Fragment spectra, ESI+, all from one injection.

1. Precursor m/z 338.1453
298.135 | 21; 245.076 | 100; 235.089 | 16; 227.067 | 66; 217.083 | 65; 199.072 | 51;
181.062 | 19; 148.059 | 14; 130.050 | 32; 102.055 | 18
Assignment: By mass alone: 130.050 C5H8NO3+, 102.055 C4H8NO2+. Retention time: 66 s.

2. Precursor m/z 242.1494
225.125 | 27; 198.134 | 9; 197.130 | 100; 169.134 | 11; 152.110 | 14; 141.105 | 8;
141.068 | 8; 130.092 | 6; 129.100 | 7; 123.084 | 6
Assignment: Ion C11H20N3O3+, likely [M+H]+ of C11H19N3O3; structure open. Likely class: Carboxylic acids and derivatives. Retention time: 67 s.
Peak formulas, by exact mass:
  169.134 C9H17N2O+ (loss of C2H3NO2)
  197.130 C10H17N2O2+ (loss of CH3NO)
  225.125 C11H17N2O3+ (loss of NH3)

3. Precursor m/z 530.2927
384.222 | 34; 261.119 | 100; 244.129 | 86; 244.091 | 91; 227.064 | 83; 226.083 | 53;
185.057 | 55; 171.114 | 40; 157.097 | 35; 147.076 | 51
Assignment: By mass alone: 147.076 C5H11N2O3+. Retention time: 68 s.

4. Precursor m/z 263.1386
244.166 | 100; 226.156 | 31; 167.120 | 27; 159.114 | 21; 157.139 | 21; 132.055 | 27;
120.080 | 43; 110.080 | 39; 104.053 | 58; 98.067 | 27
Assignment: Unassigned. Retention time: 71 s.

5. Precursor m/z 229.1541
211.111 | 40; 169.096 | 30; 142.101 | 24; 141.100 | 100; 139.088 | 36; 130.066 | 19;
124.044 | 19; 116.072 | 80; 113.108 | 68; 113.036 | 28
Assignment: Tentative composition C11H21N2O3+. A better scan would help confirm this. Much of the strong signal is not assigned to this ion. Retention time: 72 s.

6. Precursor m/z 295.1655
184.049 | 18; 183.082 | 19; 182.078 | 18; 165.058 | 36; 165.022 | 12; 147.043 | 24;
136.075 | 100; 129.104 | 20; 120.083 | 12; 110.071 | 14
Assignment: Tentative composition C15H23N2O4+. Likely class: Carboxylic acids and derivatives. Retention time: 72 s.
Peak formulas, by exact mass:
  129.104 C6H13N2O+ (loss of C9H10O3)
  136.075 C8H10NO+ (loss of C7H13NO3)
  147.043 C9H7O2+ (loss of C6H16N2O2)

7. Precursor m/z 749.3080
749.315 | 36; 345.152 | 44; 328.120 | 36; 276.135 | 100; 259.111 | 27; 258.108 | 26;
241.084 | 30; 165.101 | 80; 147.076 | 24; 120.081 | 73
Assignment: Tentative composition C32H45N8O13+. Retention time: 73 s.
Chance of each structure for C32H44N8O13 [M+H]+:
  0.12 C=C(NC(=O)C(CCC(N)=O)NC(=O)C(N)Cc1ccccc1)C(=O)NC(CCC(=O)O)C(=O)NC(CCC(=O)O)C(=O)NC(CCC(N)=O)C(=O)O (in silico)
  0.88 something else
Peak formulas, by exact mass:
  120.081 C8H10N+
  147.076 C5H11N2O3+
  276.135 C14H18N3O3+
  749.315 precursor

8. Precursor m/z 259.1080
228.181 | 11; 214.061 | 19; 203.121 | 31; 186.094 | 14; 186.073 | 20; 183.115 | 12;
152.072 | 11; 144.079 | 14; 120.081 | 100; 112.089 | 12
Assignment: Tentative composition C14H15N2O3+. This ion alone may not settle the call. Retention time: 74 s.

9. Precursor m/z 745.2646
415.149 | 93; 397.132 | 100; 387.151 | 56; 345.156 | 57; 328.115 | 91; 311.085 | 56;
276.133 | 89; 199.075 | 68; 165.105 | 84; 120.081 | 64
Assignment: By mass alone: 120.081 C8H10N+. Retention time: 75 s.

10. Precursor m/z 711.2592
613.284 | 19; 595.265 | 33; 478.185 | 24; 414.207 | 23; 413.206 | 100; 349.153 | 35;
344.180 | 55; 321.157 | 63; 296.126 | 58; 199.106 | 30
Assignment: Precursor loses H3PO4 to 613.284. Retention time: 77 s.

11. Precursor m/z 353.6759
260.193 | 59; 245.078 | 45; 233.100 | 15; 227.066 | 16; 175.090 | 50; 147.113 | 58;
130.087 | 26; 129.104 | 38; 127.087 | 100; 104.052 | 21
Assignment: By mass alone: 127.087 C6H11N2O+. Retention time: 82 s.

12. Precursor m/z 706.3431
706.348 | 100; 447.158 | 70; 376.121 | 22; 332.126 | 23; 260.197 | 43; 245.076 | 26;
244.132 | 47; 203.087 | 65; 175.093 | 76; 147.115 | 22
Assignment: Ion C29H52N7O11S+, likely [M+H]+ of C29H51N7O11S; structure open. Retention time: 82 s.
Peak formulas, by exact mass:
  260.197 C12H26N3O3+
  706.348 precursor

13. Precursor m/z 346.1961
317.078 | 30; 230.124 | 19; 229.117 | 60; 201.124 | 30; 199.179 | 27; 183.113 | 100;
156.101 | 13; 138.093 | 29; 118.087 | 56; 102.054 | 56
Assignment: Tentative composition C15H28N3O6+. Retention time: 83 s.
Chance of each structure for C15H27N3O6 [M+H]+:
  0.15 Glu-Val-Val, CC(C)C(NC(=O)C(NC(=O)C(N)CCC(=O)O)C(C)C)C(=O)O
  0.04 Asp-Ile-Val, CCC(C)C(NC(=O)C(N)CC(=O)O)C(=O)NC(C(=O)O)C(C)C
  0.04 Leu-Asp-Val, CC(C)CC(N)C(=O)NC(CC(=O)O)C(=O)NC(C(=O)O)C(C)C
  0.77 something else
Peak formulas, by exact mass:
  102.054 C4H8NO2+
  118.087 C5H12NO2+
  138.093 C8H12NO+
  156.101 C8H14NO2+ (loss of C7H14N2O4)
  183.113 C9H15N2O2+ (loss of C6H13NO4)
  199.179 C11H23N2O+ (loss of C4H5NO5)
  201.124 C9H17N2O3+ (loss of C6H11NO3)
  229.117 C10H17N2O4+ (loss of C5H11NO2)

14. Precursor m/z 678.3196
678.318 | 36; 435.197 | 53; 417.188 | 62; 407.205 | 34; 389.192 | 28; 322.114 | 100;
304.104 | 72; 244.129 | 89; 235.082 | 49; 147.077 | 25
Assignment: Tentative composition C29H44N9O10+. Retention time: 86 s.
Peak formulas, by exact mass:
  147.077 C5H11N2O3+
  678.318 precursor

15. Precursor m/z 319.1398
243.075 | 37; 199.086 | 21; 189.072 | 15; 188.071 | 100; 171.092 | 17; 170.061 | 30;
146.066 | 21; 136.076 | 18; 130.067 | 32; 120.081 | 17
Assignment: Tentative composition C15H19N4O4+. Retention time: 88 s.
Chance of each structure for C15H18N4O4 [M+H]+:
  0.19 Asn-Trp, NC(=O)CC(N)C(=O)NC(Cc1c[nH]c2ccccc12)C(=O)O
  0.07 NCC(=O)NCC(=O)NC(Cc1c[nH]c2ccccc12)C(=O)O
  0.06 NCC(=O)NC(Cc1c[nH]c2ccccc12)C(=O)NCC(=O)O
  0.03 O=NCNCCC(=O)NC(Cc1c[nH]c2ccccc12)C(=O)O (in silico)
  0.65 something else
Peak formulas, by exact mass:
  120.081 C8H10N+ (loss of C7H9N3O4)
  136.076 C8H10NO+ (loss of C7H9N3O3)
  170.061 C11H8NO+ (loss of C4H11N3O3)
  171.092 C11H11N2+ (loss of C4H8N2O4)
  188.071 C11H10NO2+ (loss of C4H9N3O2)
  199.086 C12H11N2O+ (loss of C3H8N2O3)
  243.075 C13H11N2O3+ (loss of C2H8N2O)

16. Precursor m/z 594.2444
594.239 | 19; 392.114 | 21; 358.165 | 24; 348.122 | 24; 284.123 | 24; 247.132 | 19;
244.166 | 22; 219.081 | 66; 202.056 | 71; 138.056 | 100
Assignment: Ion C23H40N5O11S+, likely [M+H]+ of C23H39N5O11S; structure open. Retention time: 92 s.
Peak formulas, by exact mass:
  138.056 C7H8NO2+
  244.166 C11H22N3O3+
  392.114 C14H22N3O8S+
  594.239 precursor

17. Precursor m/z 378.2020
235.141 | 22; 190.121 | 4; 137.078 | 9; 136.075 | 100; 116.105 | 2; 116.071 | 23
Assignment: Likely Tyr-Val-Pro, CC(C)C(NC(=O)C(N)Cc1ccc(O)cc1)C(=O)N1CCCC1C(=O)O or a close isomer (C19H27N3O5, [M+H]+). Likely class: Carboxylic acids and derivatives. Retention time: 94 s.
Chance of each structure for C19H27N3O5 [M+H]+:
  0.78 Tyr-Val-Pro, CC(C)C(NC(=O)C(N)Cc1ccc(O)cc1)C(=O)N1CCCC1C(=O)O
  0.22 something else
Peak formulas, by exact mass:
  116.071 C5H10NO2+
  136.075 C8H10NO+

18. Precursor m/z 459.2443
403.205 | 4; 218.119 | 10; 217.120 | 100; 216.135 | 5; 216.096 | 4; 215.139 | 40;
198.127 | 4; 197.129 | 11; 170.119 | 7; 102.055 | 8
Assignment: Ion C20H35N4O8+, likely [M+H]+ of C20H34N4O8; structure open. Likely class: Polypeptides. Retention time: 98 s.
Chance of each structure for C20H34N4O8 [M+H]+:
  0.16 CCC(C)C(NC(=O)C(N)CCC(=O)O)C(=O)N1CCCC1C(=O)NC(C(=O)O)C(C)O (in silico)
  0.04 CC(C)CC(NC(=O)C(N)CCC(=O)O)C(=O)N1CCCC1C(=O)NC(C(=O)O)C(C)O (in silico)
  0.80 something else
Peak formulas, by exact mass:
  102.055 C4H8NO2+
  170.119 C9H16NO2+
  197.129 C10H17N2O2+
  215.139 C10H19N2O3+
  216.135 C9H18N3O3+
  217.120 C9H17N2O4+
  218.119 C13H16NO2+

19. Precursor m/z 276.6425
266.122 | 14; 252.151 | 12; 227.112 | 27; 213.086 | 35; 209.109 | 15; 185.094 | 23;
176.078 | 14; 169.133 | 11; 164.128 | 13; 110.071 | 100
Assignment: No confident match or formula. Retention time: 104 s.

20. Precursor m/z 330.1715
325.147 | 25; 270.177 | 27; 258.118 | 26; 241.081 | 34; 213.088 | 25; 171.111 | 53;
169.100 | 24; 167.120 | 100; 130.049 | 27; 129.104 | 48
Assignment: By mass alone: 129.104 C6H13N2O+. Retention time: 105 s.

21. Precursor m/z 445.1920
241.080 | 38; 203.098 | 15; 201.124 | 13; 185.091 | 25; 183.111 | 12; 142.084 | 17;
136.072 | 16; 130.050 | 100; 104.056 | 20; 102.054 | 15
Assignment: By mass alone: 130.050 C5H8NO3+, 102.054 C4H8NO2+. Retention time: 106 s.

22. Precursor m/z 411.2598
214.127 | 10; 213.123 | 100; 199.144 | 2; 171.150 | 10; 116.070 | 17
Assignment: Likely CC(C)C(N)C(=O)NC(C(=O)N1CCCC1C(=O)N1CCCC1C(=O)O)C(C)C or a close isomer (C20H34N4O5, [M+H]+). Likely class: Polypeptides. Retention time: 107 s.
Chance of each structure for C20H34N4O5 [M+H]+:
  0.71 CC(C)C(N)C(=O)NC(C(=O)N1CCCC1C(=O)N1CCCC1C(=O)O)C(C)C
  0.29 something else
Peak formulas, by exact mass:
  116.070 C5H10NO2+
  171.150 C9H19N2O+
  213.123 C10H17N2O3+ (loss of C10H18N2O2)

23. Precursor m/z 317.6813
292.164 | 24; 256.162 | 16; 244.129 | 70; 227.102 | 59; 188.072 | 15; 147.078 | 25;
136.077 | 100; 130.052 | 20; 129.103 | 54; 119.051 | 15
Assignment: Unknown. Retention time: 107 s.

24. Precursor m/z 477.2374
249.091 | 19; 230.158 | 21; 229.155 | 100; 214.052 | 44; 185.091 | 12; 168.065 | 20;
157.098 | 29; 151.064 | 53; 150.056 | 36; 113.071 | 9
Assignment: Ion C20H37N4O7S+, likely [M+H]+ of C20H36N4O7S; structure open. Retention time: 109 s.
Chance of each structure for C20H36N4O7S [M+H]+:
  0.08 CCC(C)C(NC(=O)C1CCCN1C(=O)C(CCS(C)=O)NC(=O)C(N)C(C)O)C(=O)O (in silico)
  0.03 CC(C)CC(NC(=O)C1CCCN1C(=O)C(CCS(C)=O)NC(=O)C(N)C(C)O)C(=O)O (in silico)
  0.89 something else
Peak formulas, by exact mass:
  113.071 C5H9N2O+
  150.056 C8H8NO2+
  157.098 C7H13N2O2+
  168.065 C8H10NO3+
  185.091 C8H13N2O3+
  229.155 C11H21N2O3+

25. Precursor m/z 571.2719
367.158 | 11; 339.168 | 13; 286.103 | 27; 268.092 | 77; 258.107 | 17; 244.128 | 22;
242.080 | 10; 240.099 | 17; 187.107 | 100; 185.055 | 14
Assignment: Ion C24H39N6O10+, likely [M+H]+ of C24H38N6O10; structure open. Retention time: 110 s.
Peak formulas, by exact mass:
  185.055 C7H9N2O4+
  187.107 C8H15N2O3+
  286.103 C11H16N3O6+

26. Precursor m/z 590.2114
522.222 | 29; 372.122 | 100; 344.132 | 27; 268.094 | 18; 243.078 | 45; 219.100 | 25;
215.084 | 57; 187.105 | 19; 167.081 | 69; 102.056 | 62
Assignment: Ion C23H36N5O11S+, likely [M+H]+ of C23H35N5O11S; structure open. Likely class: Polypeptides. A better scan would help confirm this. Retention time: 114 s.
Chance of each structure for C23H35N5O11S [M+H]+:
  0.21 CSCCC(NC(=O)C1CCC(=O)N1)C(=O)NC(CCC(=O)O)C(=O)NC(C)C(=O)NC(CCC(=O)O)C(=O)O (in silico)
  0.79 something else
Peak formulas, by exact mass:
  102.056 C4H8NO2+
  268.094 C11H14N3O5+

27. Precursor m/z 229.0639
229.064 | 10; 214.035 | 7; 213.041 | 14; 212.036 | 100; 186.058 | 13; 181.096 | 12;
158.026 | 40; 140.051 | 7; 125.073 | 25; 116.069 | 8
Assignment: Ion C9H13N2O3S+, likely [M+H]+ of C9H12N2O3S; structure open. A better scan would help confirm this. Retention time: 115 s.
Peak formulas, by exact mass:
  158.026 C6H8NO2S+ (loss of C3H5NO)
  181.096 C9H13N2O2+ (loss of OS)
  186.058 C8H12NO2S+ (loss of HNCO)
  212.036 C9H10NO3S+ (loss of NH3)
  229.064 precursor

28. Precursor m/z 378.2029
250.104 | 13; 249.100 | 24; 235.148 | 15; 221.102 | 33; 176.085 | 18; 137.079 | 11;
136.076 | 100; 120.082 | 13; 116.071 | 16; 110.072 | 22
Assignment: By mass alone: 120.082 C8H10N+, 116.071 C5H10NO2+. Retention time: 115 s.

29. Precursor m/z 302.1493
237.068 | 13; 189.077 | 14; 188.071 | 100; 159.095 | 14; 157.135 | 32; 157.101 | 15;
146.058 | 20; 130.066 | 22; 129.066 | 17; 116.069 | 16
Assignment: Tentative composition C16H20N3O3+. Likely class: Carboxylic acids and derivatives. Retention time: 118 s.
Peak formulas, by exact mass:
  129.066 C5H9N2O2+ (loss of C11H11NO)
  130.066 C9H8N+ (loss of C7H12N2O3)
  157.101 C12H13+ (loss of C4H7N3O3)
  188.071 C11H10NO2+ (loss of C5H10N2O)

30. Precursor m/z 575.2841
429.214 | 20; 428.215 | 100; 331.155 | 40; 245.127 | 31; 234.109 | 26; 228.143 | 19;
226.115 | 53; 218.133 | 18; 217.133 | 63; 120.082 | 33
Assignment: Tentative composition C27H39N6O8+. A better scan would help confirm this. Retention time: 120 s.
Chance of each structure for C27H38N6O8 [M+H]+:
  0.34 NC(=O)CCC(NC(=O)C1CCCN1C(=O)C1CCCN1C(=O)C(N)Cc1ccccc1)C(=O)NC(CO)C(=O)O
  0.66 something else
Peak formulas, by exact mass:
  120.082 C8H10N+
  217.133 C13H17N2O+
  226.115 C5H16N5O5+
  234.109 C8H16N3O5+
  429.214 C22H29N4O5+ (loss of C5H10N2O3)

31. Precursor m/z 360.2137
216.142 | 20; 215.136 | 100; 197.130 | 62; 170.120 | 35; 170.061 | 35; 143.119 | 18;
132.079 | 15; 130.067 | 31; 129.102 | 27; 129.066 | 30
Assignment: Tentative composition C16H30N3O6+. This spectrum alone may not be enough to confirm it. Retention time: 121 s.
Peak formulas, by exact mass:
  129.066 C5H9N2O2+
  129.102 C6H13N2O+
  143.119 C7H15N2O+
  170.061 C11H8NO+ (loss of C5H22N2O5)
  197.130 C10H17N2O2+ (loss of C6H13NO4)

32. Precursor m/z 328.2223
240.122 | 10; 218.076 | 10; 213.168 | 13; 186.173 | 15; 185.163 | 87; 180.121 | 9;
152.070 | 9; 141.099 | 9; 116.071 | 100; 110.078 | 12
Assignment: Ion C16H30N3O4+, likely [M+H]+ of C16H29N3O4; structure open. Likely class: Carboxylic acids and derivatives. Retention time: 123 s.
Chance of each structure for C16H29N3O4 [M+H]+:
  0.20 Ile-Val-Pro, CCC(C)C(N)C(=O)NC(C(=O)N1CCCC1C(=O)O)C(C)C
  0.14 Val-Ile-Pro, CCC(C)C(NC(=O)C(N)C(C)C)C(=O)N1CCCC1C(=O)O
  0.07 Leu-Val-Pro, CC(C)CC(N)C(=O)NC(C(=O)N1CCCC1C(=O)O)C(C)C
  0.06 Val-Leu-Pro, CC(C)CC(NC(=O)C(N)C(C)C)C(=O)N1CCCC1C(=O)O
  0.53 something else
Peak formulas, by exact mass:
  116.071 C5H10NO2+
  152.070 C8H10NO2+ (loss of C8H20N2O2)
  240.122 C12H18NO4+ (loss of C4H12N2)

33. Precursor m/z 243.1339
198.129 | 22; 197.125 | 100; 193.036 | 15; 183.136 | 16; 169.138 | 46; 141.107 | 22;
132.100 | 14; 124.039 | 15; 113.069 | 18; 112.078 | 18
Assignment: Tentative composition C11H19N2O4+. Much of the strong signal is not assigned to this ion. Retention time: 128 s.

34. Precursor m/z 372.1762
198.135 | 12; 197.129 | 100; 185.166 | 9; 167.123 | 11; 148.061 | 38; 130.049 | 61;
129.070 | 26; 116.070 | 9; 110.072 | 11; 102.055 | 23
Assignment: Tentative composition C16H26N3O7+. Retention time: 130 s.
Peak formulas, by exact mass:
  102.055 C4H8NO2+
  110.072 C5H8N3+
  116.070 C5H10NO2+
  129.070 C10H9+
  130.049 C5H8NO3+
  148.061 C5H10NO4+
  185.166 C10H21N2O+ (loss of C6H5NO6)
  197.129 C10H17N2O2+ (loss of C6H9NO5)

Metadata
Instrument: maXis
Sample metadata: method: C18 reversed phase, ESI positive, maXis Q-TOF; run type: medium control
Project: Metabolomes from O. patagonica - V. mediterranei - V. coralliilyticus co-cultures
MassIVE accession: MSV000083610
